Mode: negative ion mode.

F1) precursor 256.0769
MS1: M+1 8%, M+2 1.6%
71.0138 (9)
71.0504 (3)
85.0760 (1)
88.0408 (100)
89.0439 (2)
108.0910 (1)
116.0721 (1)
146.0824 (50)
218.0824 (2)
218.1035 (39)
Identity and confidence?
[M+Cl]- of C9H17NO5, probably pantothenic acid, CC(C)(CO)C(O)C(=O)NCCC(=O)O. What was isolated is the M+2 isotope of that ion. Estimated probability 0.86. tR 7.5 min. CE 40.

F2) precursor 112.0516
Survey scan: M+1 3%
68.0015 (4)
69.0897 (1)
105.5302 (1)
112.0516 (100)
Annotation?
Likely formula C4H7N3O ([M-H]-, ion C4H6N3O-). This scan alone may not settle the call. Estimated probability 0.83. tR 8.5 min. CE 40.
Assigned peaks: 68.0015 = C2N2O-• | 112.0516 = C4H6N3O- precursor

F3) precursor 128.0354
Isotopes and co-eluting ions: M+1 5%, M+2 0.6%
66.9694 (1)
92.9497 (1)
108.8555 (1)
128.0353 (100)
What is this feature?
Ion formula probably C5H6NO3-. tR 8.3 min. CE 40.

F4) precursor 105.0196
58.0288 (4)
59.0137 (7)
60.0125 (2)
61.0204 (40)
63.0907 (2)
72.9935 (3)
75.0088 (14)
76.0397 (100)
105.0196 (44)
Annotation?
By mass alone: 75.0088 C2H3O3-, 59.0137 C2H3O2-. The spectrum may be mixed. tR 8.5 min. CE 40.

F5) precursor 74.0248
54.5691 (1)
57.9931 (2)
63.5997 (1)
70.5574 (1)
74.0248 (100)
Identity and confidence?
Composition C2H4NO2-; not identified further. Possibly formed in the source. tR 7.7 min. CE 40.

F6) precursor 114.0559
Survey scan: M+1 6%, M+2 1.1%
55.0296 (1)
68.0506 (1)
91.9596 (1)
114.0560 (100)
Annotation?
Composition C5H8NO2-; not identified further. tR 6.9 min. CE 40.

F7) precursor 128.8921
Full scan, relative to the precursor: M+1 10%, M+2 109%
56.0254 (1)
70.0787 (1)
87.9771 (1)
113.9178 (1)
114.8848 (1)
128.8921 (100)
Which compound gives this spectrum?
Reads as inorganic or metal-containing ion. Estimated probability 0.65. tR 6.6 min. CE 40.

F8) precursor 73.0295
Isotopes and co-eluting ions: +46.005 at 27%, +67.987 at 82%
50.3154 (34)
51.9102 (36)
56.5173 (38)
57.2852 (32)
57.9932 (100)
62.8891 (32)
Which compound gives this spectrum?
Ion formula probably C3H5O2-. Much of the strong signal is not assigned to this ion. tR 7.3 min. CE 40.

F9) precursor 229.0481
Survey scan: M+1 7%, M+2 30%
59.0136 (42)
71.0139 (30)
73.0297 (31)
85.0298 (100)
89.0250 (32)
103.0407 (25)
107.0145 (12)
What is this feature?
Likely formula C7H14O6 ([M+Cl]-, ion C7H14ClO6-). Another ion of the same compound would help confirm this. Estimated probability 0.85. tR 7.6 min. CE 40.
Assigned peaks: 59.0136 = C2H3O2- | 71.0139 = C3H3O2- | 73.0297 = C3H5O2- | 85.0298 = C4H5O2- | 89.0250 = C3H5O3- | 103.0407 = C4H7O3-

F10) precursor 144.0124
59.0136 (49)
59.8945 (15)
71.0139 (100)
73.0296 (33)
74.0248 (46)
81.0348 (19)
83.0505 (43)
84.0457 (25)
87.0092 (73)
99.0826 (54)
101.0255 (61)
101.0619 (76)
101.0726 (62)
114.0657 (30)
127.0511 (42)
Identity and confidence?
By mass alone: 84.0457 C4H6NO-, 81.0348 C5H5O-, 71.0139 C3H3O2-, 59.0136 C2H3O2-. The spectrum may be mixed. tR 7.8 min. CE 40.

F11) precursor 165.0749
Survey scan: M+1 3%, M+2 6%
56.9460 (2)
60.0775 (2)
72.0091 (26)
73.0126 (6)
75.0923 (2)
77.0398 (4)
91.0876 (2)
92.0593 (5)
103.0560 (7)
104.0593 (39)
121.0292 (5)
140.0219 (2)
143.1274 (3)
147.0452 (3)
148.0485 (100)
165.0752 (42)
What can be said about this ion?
Composition C9H10NO2-; not identified further. What was isolated is the M+1 isotope of that ion. tR 7.6 min. CE 40.

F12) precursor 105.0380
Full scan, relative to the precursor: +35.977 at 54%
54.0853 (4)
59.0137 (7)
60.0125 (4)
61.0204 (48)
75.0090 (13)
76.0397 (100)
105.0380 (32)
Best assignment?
Unknown. tR 8.0 min. CE 40.

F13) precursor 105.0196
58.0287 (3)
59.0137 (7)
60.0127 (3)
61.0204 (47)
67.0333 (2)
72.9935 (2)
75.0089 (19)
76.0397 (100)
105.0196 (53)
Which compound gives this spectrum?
By mass alone: 75.0089 C2H3O3-, 59.0137 C2H3O2-. The spectrum may be mixed. tR 8.1 min. CE 40.

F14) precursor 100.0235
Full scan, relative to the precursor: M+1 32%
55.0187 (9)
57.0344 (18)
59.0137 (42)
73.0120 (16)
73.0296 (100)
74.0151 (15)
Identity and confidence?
Losses from the precursor: HCN to 73.0120. tR 7.3 min. CE 40.

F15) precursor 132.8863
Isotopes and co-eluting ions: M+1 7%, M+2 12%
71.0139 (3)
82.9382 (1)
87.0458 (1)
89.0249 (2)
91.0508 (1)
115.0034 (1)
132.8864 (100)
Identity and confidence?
Not annotated. tR 7.2 min. CE 40.

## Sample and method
Source: Mus musculus
Acquired on: Thermo Q Exactive Orbitrap
Extract: 80% methanol
Material: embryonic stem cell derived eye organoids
Genotype: wild type
Treatment: none (no isotopic labeling)
Strain: Rx-GFP knock-in EB5 embryonic stem cell line
Sample: chromatography: HILIC; XBridge BEH Amide (100 x 3.0mm, 3.5um)
Title: Natural abundance of isotopic metabolite detection in mouse eye orgnaoids.
